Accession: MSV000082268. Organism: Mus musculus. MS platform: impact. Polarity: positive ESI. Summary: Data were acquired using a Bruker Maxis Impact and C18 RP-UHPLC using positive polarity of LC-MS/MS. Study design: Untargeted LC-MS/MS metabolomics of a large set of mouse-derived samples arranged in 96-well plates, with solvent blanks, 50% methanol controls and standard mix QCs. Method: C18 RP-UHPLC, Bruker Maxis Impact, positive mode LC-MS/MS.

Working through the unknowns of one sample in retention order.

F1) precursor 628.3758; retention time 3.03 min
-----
628.3766  100 <C27H50N9O8+ (precursor)>
242.1124  26
355.1983  9
175.1181  8 <C6H15N4O2+>
171.0750  8 <C7H11N2O3+>
214.1171  7 <C9H16N3O3+>
257.1598  7 <C11H21N4O3+>
243.1156  3
370.2442  2
242.1487  2 <C11H20N3O3+>
356.2007  2
610.3657  2 <C27H48N9O7+ (H2O lost)>
158.0925  2
185.1660  1
213.1574  1 <C11H21N2O2+>
258.1615  1
274.1831  1
454.2639  1
86.0988  1
371.2451  1
172.0779  1
387.2659  1
142.0954  1
327.2027  1
586.3612  1
625.0295  1
70.0648  1
176.1201  1
244.1205  1
129.0689  1
185.1283  1
133.0939  1
114.0507  1
328.2077  1
232.1650  1
-----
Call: Likely formula C27H49N9O8 ([M+H]+, ion C27H50N9O8+). Class: Carboxylic acids and derivatives. Estimated probability 0.81.

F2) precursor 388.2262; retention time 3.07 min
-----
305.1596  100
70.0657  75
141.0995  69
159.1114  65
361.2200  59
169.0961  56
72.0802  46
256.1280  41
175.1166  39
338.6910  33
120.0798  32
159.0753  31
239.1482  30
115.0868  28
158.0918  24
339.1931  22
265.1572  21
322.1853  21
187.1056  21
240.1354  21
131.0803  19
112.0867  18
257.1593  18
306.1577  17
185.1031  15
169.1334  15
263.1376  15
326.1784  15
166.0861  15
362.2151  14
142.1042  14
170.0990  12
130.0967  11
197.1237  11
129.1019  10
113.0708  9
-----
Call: Fragments with one fitting formula: 169.1334 C9H17N2O+, 129.1019 C6H13N2O+, 120.0798 C8H10N+, 115.0868 C5H11N2O+, 113.0708 C5H9N2O+, 72.0802 C4H10N+, 70.0657 C4H8N+.

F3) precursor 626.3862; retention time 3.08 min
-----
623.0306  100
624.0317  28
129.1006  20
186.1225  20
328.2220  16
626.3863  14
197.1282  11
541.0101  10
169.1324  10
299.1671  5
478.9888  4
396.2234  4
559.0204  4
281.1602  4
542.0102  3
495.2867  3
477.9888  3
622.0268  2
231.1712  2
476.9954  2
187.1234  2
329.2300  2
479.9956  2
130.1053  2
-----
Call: Likely formula C29H51N7O8 ([M+H]+, ion C29H52N7O8+). Some main peaks are unassigned, so the spectrum may be mixed.

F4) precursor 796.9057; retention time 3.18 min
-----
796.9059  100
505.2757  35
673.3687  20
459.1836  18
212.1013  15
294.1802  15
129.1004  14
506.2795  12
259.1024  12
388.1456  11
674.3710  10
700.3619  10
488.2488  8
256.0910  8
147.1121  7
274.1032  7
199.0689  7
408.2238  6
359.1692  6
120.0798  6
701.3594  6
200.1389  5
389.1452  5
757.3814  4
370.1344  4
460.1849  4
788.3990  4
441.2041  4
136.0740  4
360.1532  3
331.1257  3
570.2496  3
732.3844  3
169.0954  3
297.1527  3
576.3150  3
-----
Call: Fragments with one fitting formula: 120.0798 C8H10N+.

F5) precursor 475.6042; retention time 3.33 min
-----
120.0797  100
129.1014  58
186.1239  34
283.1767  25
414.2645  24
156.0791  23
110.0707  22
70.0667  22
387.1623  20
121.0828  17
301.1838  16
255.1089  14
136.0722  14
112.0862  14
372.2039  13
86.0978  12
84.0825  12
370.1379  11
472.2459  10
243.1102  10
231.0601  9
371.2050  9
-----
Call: Fragments with one fitting formula: 156.0791 C11H10N+, 120.0797 C8H10N+.

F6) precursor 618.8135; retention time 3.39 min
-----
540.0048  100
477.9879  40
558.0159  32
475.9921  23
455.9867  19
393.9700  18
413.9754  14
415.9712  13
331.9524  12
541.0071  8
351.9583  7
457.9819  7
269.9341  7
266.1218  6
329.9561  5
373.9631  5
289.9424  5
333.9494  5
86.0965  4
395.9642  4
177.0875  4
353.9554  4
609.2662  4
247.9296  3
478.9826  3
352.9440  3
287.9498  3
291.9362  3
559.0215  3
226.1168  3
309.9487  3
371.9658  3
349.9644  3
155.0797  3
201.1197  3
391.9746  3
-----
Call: Reads as inorganic or metal-containing ion. Estimated probability 0.80.

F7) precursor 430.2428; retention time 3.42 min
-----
216.1216  100 <C10H18NO4+>
159.0645  29 <C7H11O4+ (piece *CCOC(=O)CCC(=O)OC)>
123.1147  25 <C9H15+>
115.0383  15 <C5H7O3+ (piece *C(=O)CCC(=O)OC)>
430.2409  15 <C21H36NO8+ (precursor)>
217.1261  14
120.0778  9
129.0998  8
242.1364  7 <C12H20NO4+>
102.0917  6 <C5H12NO+>
176.0899  5 <C7H14NO4+>
173.1284  5
136.0710  5
160.0682  4
298.1985  4
99.0433  4
70.0665  3
121.0837  3
84.0807  3
124.1181  2
209.0924  2
-----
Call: [M+H]+ of C21H35NO8, probably COC(=O)CCC(=O)OCCN1C(C)(C)CC(OC(=O)CCC(=O)OC)CC1(C)C. Class: Carboxylic acids and derivatives. Estimated probability 0.77.
Chance of each structure for C21H35NO8 [M+H]+: COC(=O)CCC(=O)OCCN1C(C)(C)CC(OC(=O)CCC(=O)OC)CC1(C)C 0.77; none of these 0.23

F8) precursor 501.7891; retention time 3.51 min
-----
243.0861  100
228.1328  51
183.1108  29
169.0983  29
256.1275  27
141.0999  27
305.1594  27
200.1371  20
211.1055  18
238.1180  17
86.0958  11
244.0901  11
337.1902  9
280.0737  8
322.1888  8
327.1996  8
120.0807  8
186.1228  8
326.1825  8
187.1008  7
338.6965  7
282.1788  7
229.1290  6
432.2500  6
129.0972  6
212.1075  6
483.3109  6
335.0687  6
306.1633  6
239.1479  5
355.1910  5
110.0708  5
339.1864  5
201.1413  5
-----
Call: Fragments with one fitting formula: 120.0807 C8H10N+, 86.0958 C5H12N+.

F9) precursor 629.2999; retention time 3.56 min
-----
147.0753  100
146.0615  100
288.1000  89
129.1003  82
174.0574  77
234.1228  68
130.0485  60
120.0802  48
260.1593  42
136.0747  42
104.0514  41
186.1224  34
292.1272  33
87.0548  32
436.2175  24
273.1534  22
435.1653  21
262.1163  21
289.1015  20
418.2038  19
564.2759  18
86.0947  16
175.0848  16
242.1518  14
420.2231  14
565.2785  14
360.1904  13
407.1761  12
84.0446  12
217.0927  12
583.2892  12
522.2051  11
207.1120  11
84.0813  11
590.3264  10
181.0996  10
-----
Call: Neutral losses: CH2O2 to 583.2892, CH2O2 + H2O to 565.2785. Fragments with one fitting formula: 130.0485 C5H8NO3+, 120.0802 C8H10N+, 87.0548 C3H7N2O+, 86.0947 C5H12N+, 84.0813 C5H10N+, 84.0446 C4H6NO+.

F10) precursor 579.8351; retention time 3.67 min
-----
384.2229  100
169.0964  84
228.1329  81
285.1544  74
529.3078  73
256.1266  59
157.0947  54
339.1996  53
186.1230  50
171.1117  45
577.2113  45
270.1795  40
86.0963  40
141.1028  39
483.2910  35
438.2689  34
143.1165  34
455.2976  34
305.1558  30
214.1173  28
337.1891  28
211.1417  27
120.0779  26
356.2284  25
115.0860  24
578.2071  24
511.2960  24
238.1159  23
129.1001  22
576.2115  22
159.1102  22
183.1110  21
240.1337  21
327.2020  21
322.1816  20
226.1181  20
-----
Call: Fragments with one fitting formula: 115.0860 C5H11N2O+, 86.0963 C5H12N+.

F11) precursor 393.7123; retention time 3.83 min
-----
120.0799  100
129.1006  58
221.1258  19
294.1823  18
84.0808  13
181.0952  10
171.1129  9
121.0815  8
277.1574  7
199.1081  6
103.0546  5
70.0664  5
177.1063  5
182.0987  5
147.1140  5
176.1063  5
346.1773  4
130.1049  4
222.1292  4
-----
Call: Fragments with one fitting formula: 120.0799 C8H10N+, 103.0546 C8H7+, 84.0808 C5H10N+.

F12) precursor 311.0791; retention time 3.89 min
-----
156.0748  100 <C6H10N3O2+ (piece *Nc1cc(OC)nc(OC)n1)>
156.0094  40 <C6H6NO2S+ (piece *S(=O)(=O)c1ccc(N)cc1)>
108.0432  33 <C6H6NO+>
311.0786  19 <C12H15N4O4S+ (precursor)>
154.0592  10 <C6H8N3O2+ (piece *Nc1cc(OC)nc(OC)n1)>
218.0216  9 <C6H8N3O4S+ (piece *S(=O)(=O)Nc1cc(OC)nc(OC)n1)>
155.0668  8
92.0484  8 <C6H6N+ (piece *c1ccc(N)cc1)>
245.1026  7 <C12H13N4O2+ (H2O2S lost)>
173.0565  6
157.0783  6
127.0488  4 <C5H7N2O2+>
141.0512  4
230.0793  4
157.0446  4
109.0467  2
158.0049  2
-----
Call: [M+H]+ of C12H14N4O4S, probably Sulfadimethoxine, COc1cc(NS(=O)(=O)c2ccc(N)cc2)nc(OC)n1. Class: Benzene and substituted derivatives. Estimated probability 0.79.
Chance of each structure for C12H14N4O4S [M+H]+: Sulfadimethoxine, COc1cc(NS(=O)(=O)c2ccc(N)cc2)nc(OC)n1 0.79; sulphamoprine, COc1cc(OC)nc(NS(=O)(=O)c2ccc(N)cc2)n1 0.09; Sulfadoxine, COc1ncnc(NS(=O)(=O)c2ccc(N)cc2)c1OC 0.05; none of these 0.07

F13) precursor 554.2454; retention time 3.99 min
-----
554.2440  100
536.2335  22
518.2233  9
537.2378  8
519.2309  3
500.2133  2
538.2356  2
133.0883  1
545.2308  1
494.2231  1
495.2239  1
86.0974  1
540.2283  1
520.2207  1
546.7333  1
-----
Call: Neutral losses: H2O to 536.2335, 2 H2O to 518.2233, 3 H2O to 500.2133.

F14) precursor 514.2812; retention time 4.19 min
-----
126.0202  100 <C2H8NO3S+>
353.2466  60
335.2360  57
371.2564  30
460.2502  28 <C26H38NO4S+ (3 H2O lost)>
478.2615  23 <C26H40NO5S+ (2 H2O lost)>
354.2477  20
496.2719  18 <C26H42NO6S+ (H2O lost)>
307.2404  15
159.1143  15 <C12H15+>
336.2385  14
208.0646  12
317.2270  12
175.1100  11 <C12H15O+>
145.0991  11 <C11H13+>
147.1151  10 <C11H15+>
479.2652  10
372.2601  10
325.2498  9 <C23H33O+>
171.1138  9
173.1320  8 <C13H17+>
199.1454  8 <C15H19+>
161.1306  8 <C12H17+>
177.1254  7 <C12H17O+>
241.1550  7 <C17H21O+>
225.1605  7 <C17H21+>
157.1005  7 <C12H13+>
461.2522  7
189.1243  7 <C13H17O+>
293.2239  7
135.1155  6 <C10H15+>
185.1323  6 <C14H17+>
497.2734  6
197.1296  6 <C15H17+>
211.1474  6 <C16H19+>
95.0848  5 <C7H11+>
-----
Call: Tentatively 7-oxo-taurodeoxycholate, CC(CCC(=O)NCCS(=O)(=O)O)C1CCC2C3C(=O)CC4CC(O)CCC4(C)C3CC(O)C12C (C26H43NO7S, [M+H]+). Class: Steroids and steroid derivatives. Estimated probability 0.66.
Chance of each structure for C26H43NO7S [M+H]+: 7-oxo-taurodeoxycholate, CC(CCC(=O)NCCS(=O)(=O)O)C1CCC2C3C(=O)CC4CC(O)CCC4(C)C3CC(O)C12C 0.66; none of these 0.34

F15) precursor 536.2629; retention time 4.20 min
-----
148.0026  100
518.2516  52 <C26H41NNaO6S+ (H2O lost)>
411.2493  42
393.2389  20
519.2561  17
536.2648  12 <C26H43NNaO7S+ (precursor)>
412.2511  11
394.2390  7 <C22H36NO3S+>
149.0078  5
520.2496  5
410.2629  5 <C24H37NNaO3+>
413.2546  4
429.2628  4
149.9942  4
128.0175  4
-----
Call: [M+Na]+ of C26H43NO7S; a weak lead is CC(CCC(=O)NCCS(=O)(=O)O)C1CCC2C3C(O)CC4CC(O)CCC4(C)C3CC(=O)C12C or something close to it. Class: Steroids and steroid derivatives. Estimated probability 0.63.

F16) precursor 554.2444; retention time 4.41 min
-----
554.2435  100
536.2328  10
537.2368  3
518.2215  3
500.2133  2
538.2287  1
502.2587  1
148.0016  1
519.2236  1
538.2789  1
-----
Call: Neutral losses: H2O to 536.2328, 2 H2O to 518.2215, 3 H2O to 500.2133.
